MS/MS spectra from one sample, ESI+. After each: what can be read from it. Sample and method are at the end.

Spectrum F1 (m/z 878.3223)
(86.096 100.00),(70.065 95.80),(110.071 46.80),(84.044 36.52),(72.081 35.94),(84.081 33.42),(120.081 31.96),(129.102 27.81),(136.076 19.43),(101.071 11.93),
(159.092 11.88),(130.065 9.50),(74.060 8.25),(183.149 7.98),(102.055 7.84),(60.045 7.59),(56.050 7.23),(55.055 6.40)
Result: Small ions: 159.092 C10H11N2+, 136.076 C8H10NO+, 130.065 C9H8N+, 129.102 C6H13N2O+, 120.081 C8H10N+, 110.071 C5H8N3+, 102.055 C4H8NO2+, 101.071 C4H9N2O+, 86.096 C5H12N+, 84.081 C5H10N+, 84.044 C4H6NO+, 74.060 C3H8NO+, 72.081 C4H10N+, 70.065 C4H8N+, 60.045 C2H6NO+, 56.050 C3H6N+, 55.055 C4H7+. Commonly read as 136.076 (tyrosine immonium), 120.081 (phenylalanine immonium), 110.071 (histidine immonium), though other structures fit. Elutes at 281 s.

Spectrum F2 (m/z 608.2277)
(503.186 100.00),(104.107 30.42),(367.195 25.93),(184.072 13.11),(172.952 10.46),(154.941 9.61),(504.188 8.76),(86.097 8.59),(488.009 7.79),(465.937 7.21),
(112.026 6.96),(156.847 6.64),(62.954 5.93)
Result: Small ions: 104.107 C5H14NO+, 86.097 C5H12N+. Commonly read as 104.107 (choline), though other structures fit. Elutes at 358 s.

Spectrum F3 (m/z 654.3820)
(104.107 100.00) (C5H14NO+),(654.386 18.75) (C33H53N5NaO7+ precursor),(459.247 11.60),(86.096 10.17) (C5H12N+),(507.317 9.06),(518.327 7.29),(146.981 5.58),(461.992 5.03),(93.122 4.34),(51.955 4.08)
Result: Tentatively CCCCCCCCCCCCCC(=O)NCC(=O)NC(C)C(=O)NC(CCC(N)=O)C(=O)NC(Cc1ccccc1)C(=O)O or a related isomer (C33H53N5O7, [M+Na]+). Another ion of the same compound would help confirm this. Estimated probability 0.68. Elutes at 373 s.

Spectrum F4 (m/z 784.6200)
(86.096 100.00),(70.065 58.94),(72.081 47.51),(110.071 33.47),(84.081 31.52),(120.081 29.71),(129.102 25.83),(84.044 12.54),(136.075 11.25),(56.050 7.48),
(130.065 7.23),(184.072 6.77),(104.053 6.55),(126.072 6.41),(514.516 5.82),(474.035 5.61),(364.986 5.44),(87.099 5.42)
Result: Small ions: 136.075 C8H10NO+, 130.065 C9H8N+, 129.102 C6H13N2O+, 120.081 C8H10N+, 110.071 C5H8N3+, 86.096 C5H12N+, 84.081 C5H10N+, 84.044 C4H6NO+, 72.081 C4H10N+, 70.065 C4H8N+, 56.050 C3H6N+. Commonly read as 120.081 (phenylalanine immonium), 110.071 (histidine immonium), 84.081 (lysine or pipecolate immonium), though other structures fit. Elutes at 334 s.

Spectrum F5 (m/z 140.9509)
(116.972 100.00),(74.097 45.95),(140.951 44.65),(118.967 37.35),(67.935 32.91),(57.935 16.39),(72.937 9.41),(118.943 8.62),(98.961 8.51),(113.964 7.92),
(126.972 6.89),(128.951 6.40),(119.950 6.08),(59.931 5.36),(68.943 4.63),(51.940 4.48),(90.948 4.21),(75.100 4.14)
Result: Likely inorganic or metal-containing ion. Estimated probability 0.80. Elutes at 294 s.

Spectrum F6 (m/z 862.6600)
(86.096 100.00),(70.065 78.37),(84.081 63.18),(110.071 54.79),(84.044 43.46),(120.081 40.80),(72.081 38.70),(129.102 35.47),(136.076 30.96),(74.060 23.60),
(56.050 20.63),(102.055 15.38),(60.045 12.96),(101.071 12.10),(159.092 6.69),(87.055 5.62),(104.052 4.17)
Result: Small ions: 159.092 C10H11N2+, 136.076 C8H10NO+, 129.102 C6H13N2O+, 120.081 C8H10N+, 110.071 C5H8N3+, 102.055 C4H8NO2+, 101.071 C4H9N2O+, 87.055 C3H7N2O+, 86.096 C5H12N+, 84.081 C5H10N+, 84.044 C4H6NO+, 74.060 C3H8NO+, 72.081 C4H10N+, 70.065 C4H8N+, 60.045 C2H6NO+, 56.050 C3H6N+. Commonly read as 136.076 (tyrosine immonium), 120.081 (phenylalanine immonium), 110.071 (histidine immonium), though other structures fit. Elutes at 347 s.

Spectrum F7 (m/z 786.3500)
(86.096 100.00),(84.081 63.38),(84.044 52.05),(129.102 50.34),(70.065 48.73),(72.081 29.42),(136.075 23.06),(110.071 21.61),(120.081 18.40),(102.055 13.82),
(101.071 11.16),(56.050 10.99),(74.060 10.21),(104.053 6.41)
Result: Small ions: 136.075 C8H10NO+, 129.102 C6H13N2O+, 120.081 C8H10N+, 110.071 C5H8N3+, 102.055 C4H8NO2+, 101.071 C4H9N2O+, 86.096 C5H12N+, 84.081 C5H10N+, 84.044 C4H6NO+, 74.060 C3H8NO+, 72.081 C4H10N+, 70.065 C4H8N+, 56.050 C3H6N+. Commonly read as 136.075 (tyrosine immonium), 120.081 (phenylalanine immonium), 110.071 (histidine immonium), though other structures fit. Elutes at 267 s.

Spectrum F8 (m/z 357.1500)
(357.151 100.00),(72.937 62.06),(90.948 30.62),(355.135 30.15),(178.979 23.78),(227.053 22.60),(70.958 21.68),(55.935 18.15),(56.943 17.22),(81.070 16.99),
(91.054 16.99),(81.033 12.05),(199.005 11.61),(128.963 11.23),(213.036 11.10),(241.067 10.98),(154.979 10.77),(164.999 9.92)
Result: Likely iron adduct ion: FeC17H32NOCl+. Estimated probability 0.79. Elutes at 394 s.

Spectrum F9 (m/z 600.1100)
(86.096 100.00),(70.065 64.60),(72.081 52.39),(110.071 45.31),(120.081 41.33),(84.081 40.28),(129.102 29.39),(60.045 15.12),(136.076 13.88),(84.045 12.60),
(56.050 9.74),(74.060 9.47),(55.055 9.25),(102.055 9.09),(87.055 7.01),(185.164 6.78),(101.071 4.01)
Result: Small ions: 136.076 C8H10NO+, 129.102 C6H13N2O+, 120.081 C8H10N+, 110.071 C5H8N3+, 102.055 C4H8NO2+, 87.055 C3H7N2O+, 86.096 C5H12N+, 84.081 C5H10N+, 84.045 C4H6NO+, 74.060 C3H8NO+, 72.081 C4H10N+, 70.065 C4H8N+, 60.045 C2H6NO+, 56.050 C3H6N+, 55.055 C4H7+. Commonly read as 120.081 (phenylalanine immonium), 110.071 (histidine immonium), 86.096 (leucine or isoleucine immonium), though other structures fit. Elutes at 269 s.

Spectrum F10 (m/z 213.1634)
(213.163 100.00) (C16H21+ precursor),(171.117 38.75) (C13H15+),(129.070 21.34) (C10H9+),(157.101 19.78) (C12H13+),(143.086 17.03) (C11H11+),(149.940 11.93),(117.070 8.63) (C9H9+),(185.132 7.22) (C14H17+),(133.101 4.10) (C10H13+),(88.076 3.85),
(131.930 3.31),(91.054 3.11) (C7H7+),(131.086 2.77) (C10H11+),(145.100 2.70) (C11H13+),(159.117 2.35) (C12H15+),(141.000 2.33),(119.085 2.32) (C9H11+),(95.085 2.28) (C7H11+)
Result: Tentative composition C16H21+. Possibly formed in the source. Estimated probability 0.78. Elutes at 393 s.

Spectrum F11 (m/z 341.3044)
(341.305 100.00) (C21H41O3+ precursor),(57.070 27.34) (C4H9+),(71.086 13.49) (C5H11+),(85.101 10.01) (C6H13+),(67.054 8.25) (C5H7+),(314.091 7.82),(95.086 7.52) (C7H11+),(83.085 6.40) (C6H11+),(123.939 6.39),(89.006 5.75),
(57.034 5.26) (C3H5O+),(56.008 5.01)
Result: Probably MG 18:0, C21H42O4, as [M+H-H2O]+. Estimated probability 0.87. Elutes at 670 s.

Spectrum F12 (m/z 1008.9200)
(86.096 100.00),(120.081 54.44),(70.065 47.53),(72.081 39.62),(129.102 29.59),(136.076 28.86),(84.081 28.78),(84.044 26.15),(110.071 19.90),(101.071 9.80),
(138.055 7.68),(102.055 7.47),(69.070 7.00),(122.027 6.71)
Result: Small ions: 138.055 C7H8NO2+, 136.076 C8H10NO+, 129.102 C6H13N2O+, 120.081 C8H10N+, 110.071 C5H8N3+, 102.055 C4H8NO2+, 101.071 C4H9N2O+, 86.096 C5H12N+, 84.081 C5H10N+, 84.044 C4H6NO+, 72.081 C4H10N+, 70.065 C4H8N+, 69.070 C5H9+. Commonly read as 136.076 (tyrosine immonium), 120.081 (phenylalanine immonium), 110.071 (histidine immonium), though other structures fit. Elutes at 308 s.

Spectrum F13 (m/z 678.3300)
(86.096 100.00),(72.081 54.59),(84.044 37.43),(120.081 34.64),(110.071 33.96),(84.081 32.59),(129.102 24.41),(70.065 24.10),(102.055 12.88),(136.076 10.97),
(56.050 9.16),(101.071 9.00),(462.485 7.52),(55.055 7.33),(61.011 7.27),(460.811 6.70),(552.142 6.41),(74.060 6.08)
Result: Small ions: 136.076 C8H10NO+, 129.102 C6H13N2O+, 120.081 C8H10N+, 110.071 C5H8N3+, 102.055 C4H8NO2+, 101.071 C4H9N2O+, 86.096 C5H12N+, 84.081 C5H10N+, 84.044 C4H6NO+, 74.060 C3H8NO+, 72.081 C4H10N+, 70.065 C4H8N+, 56.050 C3H6N+, 55.055 C4H7+. Commonly read as 120.081 (phenylalanine immonium), 110.071 (histidine immonium), 86.096 (leucine or isoleucine immonium), though other structures fit. Elutes at 302 s.

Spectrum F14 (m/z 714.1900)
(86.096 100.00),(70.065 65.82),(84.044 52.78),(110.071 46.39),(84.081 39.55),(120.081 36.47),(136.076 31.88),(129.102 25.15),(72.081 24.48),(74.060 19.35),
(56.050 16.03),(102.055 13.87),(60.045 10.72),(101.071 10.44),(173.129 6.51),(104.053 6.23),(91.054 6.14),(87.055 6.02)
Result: Small ions: 173.129 C8H17N2O2+, 136.076 C8H10NO+, 129.102 C6H13N2O+, 120.081 C8H10N+, 110.071 C5H8N3+, 102.055 C4H8NO2+, 101.071 C4H9N2O+, 91.054 C7H7+, 87.055 C3H7N2O+, 86.096 C5H12N+, 84.081 C5H10N+, 84.044 C4H6NO+, 74.060 C3H8NO+, 72.081 C4H10N+, 70.065 C4H8N+, 60.045 C2H6NO+, 56.050 C3H6N+. Commonly read as 136.076 (tyrosine immonium), 120.081 (phenylalanine immonium), 110.071 (histidine immonium), though other structures fit. Elutes at 274 s.

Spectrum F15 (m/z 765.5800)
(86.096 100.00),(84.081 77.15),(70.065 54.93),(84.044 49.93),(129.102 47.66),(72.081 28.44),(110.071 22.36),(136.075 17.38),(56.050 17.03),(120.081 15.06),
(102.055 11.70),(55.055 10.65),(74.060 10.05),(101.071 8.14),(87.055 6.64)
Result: Small ions: 136.075 C8H10NO+, 129.102 C6H13N2O+, 120.081 C8H10N+, 110.071 C5H8N3+, 102.055 C4H8NO2+, 101.071 C4H9N2O+, 87.055 C3H7N2O+, 86.096 C5H12N+, 84.081 C5H10N+, 84.044 C4H6NO+, 74.060 C3H8NO+, 72.081 C4H10N+, 70.065 C4H8N+, 56.050 C3H6N+, 55.055 C4H7+. Commonly read as 136.075 (tyrosine immonium), 120.081 (phenylalanine immonium), 110.071 (histidine immonium), though other structures fit. Elutes at 266 s.

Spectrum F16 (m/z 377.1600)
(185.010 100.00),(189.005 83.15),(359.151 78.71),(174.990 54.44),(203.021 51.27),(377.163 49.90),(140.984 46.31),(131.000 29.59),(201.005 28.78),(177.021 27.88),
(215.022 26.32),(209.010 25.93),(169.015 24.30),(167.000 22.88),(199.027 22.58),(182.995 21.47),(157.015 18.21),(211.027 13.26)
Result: Likely metal adduct ion. Estimated probability 0.64. Elutes at 395 s.

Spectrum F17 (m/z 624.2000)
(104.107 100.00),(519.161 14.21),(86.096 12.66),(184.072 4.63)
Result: Small ions: 104.107 C5H14NO+, 86.096 C5H12N+. Commonly read as 104.107 (choline), though other structures fit. Elutes at 360 s.

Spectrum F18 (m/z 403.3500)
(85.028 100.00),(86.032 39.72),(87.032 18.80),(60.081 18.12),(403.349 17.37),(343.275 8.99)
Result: Small ions: 85.028 C4H5O2+, 60.081 C3H10N+. Commonly read as 85.028 (the acylcarnitine marker), though other structures fit. Elutes at 404 s.

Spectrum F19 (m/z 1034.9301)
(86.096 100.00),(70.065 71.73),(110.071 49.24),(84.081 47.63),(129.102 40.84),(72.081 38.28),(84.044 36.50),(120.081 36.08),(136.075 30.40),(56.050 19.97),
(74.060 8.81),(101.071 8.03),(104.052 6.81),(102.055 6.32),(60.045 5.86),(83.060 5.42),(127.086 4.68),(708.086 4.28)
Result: Small ions: 136.075 C8H10NO+, 129.102 C6H13N2O+, 120.081 C8H10N+, 110.071 C5H8N3+, 102.055 C4H8NO2+, 101.071 C4H9N2O+, 86.096 C5H12N+, 84.081 C5H10N+, 84.044 C4H6NO+, 83.060 C4H7N2+, 74.060 C3H8NO+, 72.081 C4H10N+, 70.065 C4H8N+, 60.045 C2H6NO+, 56.050 C3H6N+. Commonly read as 136.075 (tyrosine immonium), 120.081 (phenylalanine immonium), 110.071 (histidine immonium), though other structures fit. Elutes at 324 s.

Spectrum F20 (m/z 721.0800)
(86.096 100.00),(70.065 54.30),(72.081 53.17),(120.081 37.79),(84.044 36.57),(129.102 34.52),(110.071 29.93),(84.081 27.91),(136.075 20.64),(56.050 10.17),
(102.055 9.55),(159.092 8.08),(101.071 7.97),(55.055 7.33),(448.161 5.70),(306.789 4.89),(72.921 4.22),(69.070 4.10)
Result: Small ions: 159.092 C10H11N2+, 120.081 C8H10N+, 110.071 C5H8N3+, 102.055 C4H8NO2+, 101.071 C4H9N2O+, 86.096 C5H12N+, 84.081 C5H10N+, 84.044 C4H6NO+, 72.081 C4H10N+, 70.065 C4H8N+, 56.050 C3H6N+, 55.055 C4H7+. Commonly read as 120.081 (phenylalanine immonium), 110.071 (histidine immonium), 86.096 (leucine or isoleucine immonium), though other structures fit. Elutes at 313 s.

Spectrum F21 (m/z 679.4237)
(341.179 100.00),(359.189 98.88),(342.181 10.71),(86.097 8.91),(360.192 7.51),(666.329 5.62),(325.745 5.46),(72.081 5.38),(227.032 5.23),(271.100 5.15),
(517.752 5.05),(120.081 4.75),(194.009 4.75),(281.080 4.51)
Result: Small ions: 86.097 C5H12N+, 72.081 C4H10N+. Elutes at 396 s.

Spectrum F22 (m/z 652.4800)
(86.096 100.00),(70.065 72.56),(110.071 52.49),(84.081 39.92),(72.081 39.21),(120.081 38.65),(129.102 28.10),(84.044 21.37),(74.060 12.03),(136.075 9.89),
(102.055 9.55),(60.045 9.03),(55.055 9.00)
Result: Small ions: 136.075 C8H10NO+, 129.102 C6H13N2O+, 120.081 C8H10N+, 110.071 C5H8N3+, 102.055 C4H8NO2+, 86.096 C5H12N+, 84.081 C5H10N+, 84.044 C4H6NO+, 74.060 C3H8NO+, 72.081 C4H10N+, 70.065 C4H8N+, 60.045 C2H6NO+, 55.055 C4H7+. Commonly read as 120.081 (phenylalanine immonium), 110.071 (histidine immonium), 86.096 (leucine or isoleucine immonium), though other structures fit. Elutes at 271 s.

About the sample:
Organism or sample type: Mus musculus
Instrument: Q Exactive
Preparation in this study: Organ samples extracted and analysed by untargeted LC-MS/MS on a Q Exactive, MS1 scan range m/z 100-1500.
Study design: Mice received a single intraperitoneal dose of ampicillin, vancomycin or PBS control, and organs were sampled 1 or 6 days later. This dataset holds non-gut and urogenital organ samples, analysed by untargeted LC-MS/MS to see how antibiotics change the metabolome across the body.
Material: spleen
Sex: female
Title: ABX 3D Mouse Plates 22-28
MassIVE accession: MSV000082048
